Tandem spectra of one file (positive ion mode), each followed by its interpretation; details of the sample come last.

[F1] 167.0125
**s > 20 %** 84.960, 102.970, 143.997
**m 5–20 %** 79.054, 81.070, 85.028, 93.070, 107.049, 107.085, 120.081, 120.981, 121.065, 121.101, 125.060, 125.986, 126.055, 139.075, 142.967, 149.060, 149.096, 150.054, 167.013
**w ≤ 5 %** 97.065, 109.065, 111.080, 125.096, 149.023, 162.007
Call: Likely calcium adduct ion: CaC5H7N2O2+. A better scan would help confirm this. It comes off at 434 s.

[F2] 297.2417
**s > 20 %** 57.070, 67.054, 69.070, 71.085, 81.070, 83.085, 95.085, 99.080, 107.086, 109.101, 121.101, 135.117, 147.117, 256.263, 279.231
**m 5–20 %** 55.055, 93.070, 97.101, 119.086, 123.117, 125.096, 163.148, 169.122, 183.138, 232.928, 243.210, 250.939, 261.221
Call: The ion is C18H33O3+. Possibly formed in the source. It comes off at 430 s.
Fragment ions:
m/z 55.055 C4H7+
m/z 57.070 C4H9+
m/z 67.054 C5H7+
m/z 69.070 C5H9+
m/z 71.085 C5H11+
m/z 81.070 C6H9+
m/z 83.085 C6H11+
m/z 93.070 C7H9+
m/z 95.085 C7H11+
m/z 97.101 C7H13+
m/z 99.080 C6H11O+
m/z 107.086 C8H11+
m/z 109.101 C8H13+
m/z 119.086 C9H11+
m/z 121.101 C9H13+
m/z 123.117 C9H15+
m/z 125.096 C8H13O+
m/z 135.117 C10H15+
m/z 147.117 C11H15+
m/z 163.148 C12H19+
m/z 169.122 C10H17O2+
m/z 183.138 C11H19O2+
m/z 243.210 C18H27+ (3 H2O lost)
m/z 261.221 C18H29O+ (2 H2O lost)
m/z 279.231 C18H31O2+ (H2O lost)

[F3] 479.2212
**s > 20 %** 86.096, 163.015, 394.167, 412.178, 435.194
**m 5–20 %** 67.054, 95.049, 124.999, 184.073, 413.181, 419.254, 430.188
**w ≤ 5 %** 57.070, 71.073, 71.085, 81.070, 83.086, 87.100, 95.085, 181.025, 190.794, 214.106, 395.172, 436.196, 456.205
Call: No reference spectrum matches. No formula scored well. By mass alone: 95.049 C6H7O+, 86.096 C5H12N+, 67.054 C5H7+. It comes off at 430 s.

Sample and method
Acquired on: Q Exactive
Run type: blank
Method: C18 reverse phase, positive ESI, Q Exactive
Dataset: Chemical and Genetic Fungal Diversity
Keywords: LCMS, ALTERNARIA
MassIVE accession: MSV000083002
